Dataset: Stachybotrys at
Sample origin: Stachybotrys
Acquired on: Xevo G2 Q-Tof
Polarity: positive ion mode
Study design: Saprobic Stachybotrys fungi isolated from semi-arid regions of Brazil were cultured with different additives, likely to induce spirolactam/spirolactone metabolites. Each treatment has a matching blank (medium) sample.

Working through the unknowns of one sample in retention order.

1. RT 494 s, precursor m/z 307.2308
67.0538:34[C5H7+] 79.0542:41[C6H7+] 81.0705:45[C6H9+] 91.0536:72[C7H7+] 93.0703:50[C7H9+] 95.0851:82[C7H11+] 97.0656:29[C6H9O+] 97.1019:56[C7H13+] 99.0801:34[C6H11O+] 105.0698:52[C8H9+] 107.0846:35[C8H11+] 109.1010:82[C8H13+] 121.1006:31[C9H13+] 123.0797:36[C8H11O+] 125.0596:29[C7H9O2+] 131.0832:56 135.1172:41[C10H15+] 145.0993:47 147.1157:34[C11H15+] 161.1340:31 249.1474:32[C15H21O3+ loss of C4H10] 292.2245:100
Which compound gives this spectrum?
Ion formula C19H31O3+; adduct and structure open. Estimated probability 1.00.
Possible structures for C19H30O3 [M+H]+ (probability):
- Oxandrolone, CC12COC(=O)CC1CCC1C2CCC2(C)C1CCC2(C)O: 46%
- 5-(hydroxymethyl)-3-tetradec-13-en-5-ynyloxolan-2-one, C=CCCCCCCC#CCCCCC1CC(CO)OC1=O: 5%
- something else: 49%

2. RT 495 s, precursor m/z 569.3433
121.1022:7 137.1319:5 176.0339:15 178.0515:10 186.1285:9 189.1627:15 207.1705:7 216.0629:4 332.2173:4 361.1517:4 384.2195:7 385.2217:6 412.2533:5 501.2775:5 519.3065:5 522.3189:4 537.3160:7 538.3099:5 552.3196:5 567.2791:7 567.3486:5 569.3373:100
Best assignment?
By mass alone: 137.1319 C10H17+.

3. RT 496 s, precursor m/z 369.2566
55.0542:7[C4H7+] 97.1004:25[C7H13+] 109.1013:14[C8H13+] 137.0963:6[C9H13O+] 149.0705:9[C8H9N2O+] 151.0379:6 163.0391:40 177.0658:39[C9H9N2O2+] 178.0721:10 179.0336:26 186.0555:5[C11H8NO2+] 189.0656:31[C10H9N2O2+] 203.0816:33[C11H11N2O2+] 207.1728:10[C14H23O+] 215.1176:9[C13H15N2O+] 217.0974:15[C12H13N2O2+] 283.1319:14 295.1340:12 308.2238:8[C21H28N2+•] 351.1958:38 352.1985:10 369.2538:100[C23H33N2O2+ precursor]
What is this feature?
Ion C23H33N2O2+, likely [M+H]+ of C23H32N2O2; structure open. Estimated probability 0.88.

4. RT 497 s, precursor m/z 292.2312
55.0539:24[C4H7+] 71.0851:19[C5H11+] 79.0541:31[C6H7+] 81.0703:31[C6H9+] 91.0537:67[C7H7+] 93.0697:35[C7H9+] 95.0849:22[C7H11+] 97.1006:18[C7H13+] 105.0693:58[C8H9+] 107.0496:20[C7H7O+] 107.0849:53[C8H11+] 109.0642:19[C7H9O+] 109.1009:24[C8H13+] 117.0685:25[C9H9+] 119.0854:37[C9H11+] 131.0861:39[C10H11+] 137.0944:28 145.1014:42[C11H13+] 147.1158:26[C11H15+] 224.2008:26[C14H26NO+ loss of C4H4O] 235.1700:36[C15H23O2+ loss of C3H7N] 292.2270:100[C18H30NO2+ precursor]
Annotation?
Ion formula probably C18H30NO2+. Another ion of the same compound would help confirm this. Estimated probability 0.77.

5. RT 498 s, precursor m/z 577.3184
107.0868:4 109.0640:6[C7H9O+] 125.0582:6 143.0707:10[C7H11O3+] 163.1475:4[C12H19+] 189.1618:5 233.1548:6 285.1839:29 287.1985:11 305.2226:5 313.1776:23 314.1863:5 317.2112:13[C20H29O3+] 515.3058:5 533.3228:79[C32H46NaO5+ loss of CO2] 534.3245:36 535.3332:7 536.3419:4 541.3506:6 542.3564:6 575.2908:7 577.3120:100[C33H46NaO7+ precursor]
Annotation?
Ion formula probably C33H46NaO7+. Estimated probability 0.59.

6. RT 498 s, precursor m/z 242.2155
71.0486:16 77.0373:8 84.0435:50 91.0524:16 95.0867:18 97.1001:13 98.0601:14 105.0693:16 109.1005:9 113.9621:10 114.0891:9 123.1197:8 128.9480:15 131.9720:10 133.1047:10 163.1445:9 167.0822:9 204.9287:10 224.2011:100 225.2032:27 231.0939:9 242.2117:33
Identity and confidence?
Precursor loses H2O to 224.2011.

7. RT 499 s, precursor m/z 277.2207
67.0533:20[C5H7+] 79.0537:36[C6H7+] 81.0701:45[C6H9+] 91.0540:100[C7H7+] 93.0702:61[C7H9+] 95.0851:40[C7H11+] 105.0440:24 105.0691:90[C8H9+] 107.0862:41[C8H11+] 109.1015:35[C8H13+] 117.0711:24 119.0847:76[C9H11+] 133.1006:58[C10H13+] 137.1314:25[C10H17+] 139.0751:35[C8H11O2+] 147.1152:23 149.0215:22 149.1319:21[C11H17+] 151.0736:21 161.1304:22 231.2102:65[C17H27+ loss of CH2O2] 277.2179:41[C18H29O2+ precursor]
Which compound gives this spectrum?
Ion formula probably C18H29O2+. A better scan would help confirm this. Estimated probability 0.78.

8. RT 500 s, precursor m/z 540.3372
67.0536:4[C5H7+] 91.0532:2[C7H7+] 109.1009:7[C8H13+] 119.0851:4[C9H11+] 137.0955:30[C9H13O+] 178.0490:2[C9H8NO3+] 190.0506:5[C10H8NO3+] 191.0541:2 249.1474:2[C15H21O3+] 286.1469:2 314.1400:5[C18H20NO4+] 315.1466:2 386.2322:15[C23H32NO4+] 387.2343:3 398.2321:9[C24H32NO4+] 399.2367:4 424.2492:2[C26H34NO4+] 504.3092:3[C32H42NO4+ loss of 2 H2O] 522.3206:23[C32H44NO5+ loss of H2O] 523.3229:11 524.3343:4 540.3314:100[C32H46NO6+ precursor]
Identity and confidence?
Ion C32H46NO6+, likely [M+H]+ of C32H45NO6; structure open. Estimated probability 0.70.

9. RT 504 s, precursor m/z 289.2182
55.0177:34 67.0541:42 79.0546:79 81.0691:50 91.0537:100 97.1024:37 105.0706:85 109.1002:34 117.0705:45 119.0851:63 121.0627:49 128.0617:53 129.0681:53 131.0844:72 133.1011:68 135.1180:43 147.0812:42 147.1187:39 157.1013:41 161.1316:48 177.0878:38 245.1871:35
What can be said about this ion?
Tentative formulas, best first: C19H29O2+ 0.75. Assuming C19H29O2+: peaks explained: 161.1316 C12H17+, 157.1013 C12H13+, 147.0812 C10H11O+, 133.1011 C10H13+, 131.0844 C10H11+, 119.0851 C9H11+, 117.0705 C9H9+, 109.1002 C8H13+, 105.0706 C8H9+, 91.0537 C7H7+, 81.0691 C6H9+, 79.0546 C6H7+, 67.0541 C5H7+, 55.0177 C3H3O+.

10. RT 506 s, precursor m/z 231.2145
79.0541:42[C6H7+] 91.0538:61[C7H7+] 93.0697:30[C7H9+] 95.0483:24 95.0855:53[C7H11+] 97.1003:20[C7H13+] 103.0551:20[C8H7+] 105.0418:41 105.0712:61 107.0489:26 107.0841:31 109.0994:36 117.0690:29[C9H9+] 119.0844:22[C9H11+] 121.1003:20[C9H13+] 123.1164:21[C9H15+] 133.1003:28[C10H13+ loss of C7H14] 135.1172:100[C10H15+ loss of C7H12] 147.1173:40[C11H15+ loss of C6H12] 149.1326:56[C11H17+ loss of C6H10] 150.1367:25 231.2113:62[C17H27+ precursor]
Annotation?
Ion formula probably C17H27+. A better scan would help confirm this. Estimated probability 0.67.

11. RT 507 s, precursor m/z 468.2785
69.0701:6[C5H9+] 81.0693:4[C6H9+] 105.0698:5[C8H9+] 175.1479:6[C13H19+] 178.0483:5[C9H8NO3+] 216.0653:11[C12H10NO3+] 230.0786:4 244.0968:9[C14H14NO3+] 258.1093:5 260.1288:7[C15H18NO3+] 270.1130:10[C16H16NO3+] 282.1115:6[C17H16NO3+] 380.2179:9 394.2413:8 406.2376:9[C26H32NO3+ loss of C2H6O2] 409.1985:4[C25H29O5+ loss of C3H9N] 422.2679:5[C27H36NO3+ loss of CH2O2] 450.2627:85[C28H36NO4+ loss of H2O] 451.2647:33 452.3135:10 466.2878:7 468.2747:100[C28H38NO5+ precursor]
What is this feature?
Ion formula probably C28H38NO5+. Estimated probability 0.82.

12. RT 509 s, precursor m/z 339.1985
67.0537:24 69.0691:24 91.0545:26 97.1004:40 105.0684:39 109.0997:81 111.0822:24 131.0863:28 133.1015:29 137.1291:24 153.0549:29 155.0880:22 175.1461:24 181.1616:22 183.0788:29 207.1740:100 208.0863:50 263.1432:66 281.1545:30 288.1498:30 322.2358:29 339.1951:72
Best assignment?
Ion formula C22H27O3+; adduct and structure open.

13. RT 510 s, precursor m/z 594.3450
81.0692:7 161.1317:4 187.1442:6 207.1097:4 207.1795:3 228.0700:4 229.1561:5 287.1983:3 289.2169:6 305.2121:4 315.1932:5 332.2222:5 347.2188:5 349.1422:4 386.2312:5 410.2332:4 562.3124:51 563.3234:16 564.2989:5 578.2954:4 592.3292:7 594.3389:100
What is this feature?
Precursor loses CH4O to 562.3124. By mass alone: 161.1317 C12H17+, 81.0692 C6H9+.

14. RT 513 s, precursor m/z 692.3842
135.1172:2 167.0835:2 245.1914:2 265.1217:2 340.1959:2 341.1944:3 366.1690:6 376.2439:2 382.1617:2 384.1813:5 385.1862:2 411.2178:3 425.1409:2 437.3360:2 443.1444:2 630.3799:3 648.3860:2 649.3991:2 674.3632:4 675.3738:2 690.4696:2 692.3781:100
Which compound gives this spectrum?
Precursor loses H2O to 674.3632, CO2 to 648.3860. By mass alone: 135.1172 C10H15+.

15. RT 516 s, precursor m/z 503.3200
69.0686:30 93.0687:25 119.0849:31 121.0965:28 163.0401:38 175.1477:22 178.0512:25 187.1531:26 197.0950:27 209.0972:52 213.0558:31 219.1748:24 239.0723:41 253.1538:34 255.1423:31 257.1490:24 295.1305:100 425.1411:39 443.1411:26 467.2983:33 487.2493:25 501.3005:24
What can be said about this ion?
By mass alone: 121.0965 C4H13N2O2+, 119.0849 C9H11+.

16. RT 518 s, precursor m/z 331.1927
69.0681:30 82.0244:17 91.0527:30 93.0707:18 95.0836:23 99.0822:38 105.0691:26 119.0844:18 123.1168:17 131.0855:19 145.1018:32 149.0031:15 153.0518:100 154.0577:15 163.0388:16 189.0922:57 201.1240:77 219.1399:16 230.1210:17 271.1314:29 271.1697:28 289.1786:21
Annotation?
Precursor loses C2H2O to 289.1786. By mass alone: 145.1018 C11H13+, 131.0855 C10H11+, 123.1168 C9H15+, 105.0691 C8H9+, 93.0707 C7H9+.

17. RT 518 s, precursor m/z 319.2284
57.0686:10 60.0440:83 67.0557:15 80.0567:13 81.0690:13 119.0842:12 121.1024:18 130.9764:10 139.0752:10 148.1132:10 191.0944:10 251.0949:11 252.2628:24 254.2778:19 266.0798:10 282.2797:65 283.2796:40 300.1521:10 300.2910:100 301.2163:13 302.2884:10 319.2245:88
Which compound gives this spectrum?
By mass alone: 60.0440 C2H6NO+.

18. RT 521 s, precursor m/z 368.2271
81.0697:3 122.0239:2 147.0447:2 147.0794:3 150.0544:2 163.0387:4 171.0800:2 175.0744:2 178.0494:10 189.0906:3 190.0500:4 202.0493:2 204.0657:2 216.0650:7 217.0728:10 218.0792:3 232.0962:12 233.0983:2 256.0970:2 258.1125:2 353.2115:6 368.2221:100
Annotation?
Likely calcium adduct ion: CaC16H39NO3Cl+. Estimated probability 0.53.

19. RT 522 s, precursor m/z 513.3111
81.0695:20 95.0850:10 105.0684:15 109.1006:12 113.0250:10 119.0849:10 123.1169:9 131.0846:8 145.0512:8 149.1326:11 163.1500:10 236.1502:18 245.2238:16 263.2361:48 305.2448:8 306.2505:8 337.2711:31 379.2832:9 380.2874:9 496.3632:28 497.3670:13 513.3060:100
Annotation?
Precursor loses C6H8O6 to 337.2711. By mass alone: 149.1326 C11H17+, 131.0846 C10H11+, 123.1169 C9H15+, 119.0849 C9H11+, 109.1006 C8H13+, 95.0850 C7H11+, 81.0695 C6H9+.

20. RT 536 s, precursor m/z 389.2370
81.0695:6[C6H9+] 105.0696:6[C8H9+] 107.0853:12[C8H11+] 109.1005:7[C8H13+] 121.0646:11[C8H9O+] 127.1110:13[C8H15O+] 133.1006:6[C10H13+] 137.0594:8[C8H9O2+] 145.1010:5[C11H13+] 153.0546:10[C8H9O3+] 163.0386:24[C9H7O3+] 165.0544:100[C9H9O3+] 166.0583:8 179.0699:9[C10H11O3+] 193.1583:12[C13H21O+] 203.0695:9[C12H11O3+] 205.0854:26[C12H13O3+] 231.1013:35[C14H15O3+] 243.1023:7[C15H15O3+] 285.1481:12[C18H21O3+] 353.2111:12[C23H29O3+ loss of 2 H2O] 371.2189:11[C23H31O4+ loss of H2O]
Best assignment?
Ion C23H33O5+, likely [M+H]+ of C23H32O5; structure open. Estimated probability 0.82.

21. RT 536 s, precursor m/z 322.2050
55.0544:19[C4H7+] 67.0532:11[C5H7+] 69.0690:8[C5H9+] 81.0703:6[C6H9+] 95.0841:6 97.1005:100[C7H13+] 98.1036:9 109.0652:7[C7H9O+] 109.1008:39[C8H13+] 110.1011:4 111.0796:4 119.0586:4 119.0852:4 123.0817:4 123.1170:6[C9H15+] 137.0942:9 151.1114:9[C10H15O+] 179.1757:4 189.1627:8[C14H21+] 196.9689:3 207.1736:33[C14H23O+] 208.1809:7
What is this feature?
Ion formula probably C18H28NO4+. Estimated probability 0.83.

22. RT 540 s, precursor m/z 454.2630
69.0697:17[C5H9+] 81.0688:20[C6H9+] 95.0858:25[C7H11+] 105.0695:14[C8H9+] 107.0872:20 123.1190:16 130.0508:24 135.0430:16[C8H7O2+] 190.0518:15 207.1766:20 216.0645:17[C12H10NO3+] 244.0965:14[C14H14NO3+] 246.1150:16 256.0970:20[C15H14NO3+] 257.1051:23[C15H15NO3+•] 269.1208:14 275.1980:17 302.1024:20[C16H16NO5+] 351.1927:19[C23H27O3+] 436.2455:100[C27H34NO4+ loss of H2O] 437.2556:26[C27H35NO4+•] 452.2688:15
Annotation?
Ion formula probably C27H36NO5+. Estimated probability 0.57.
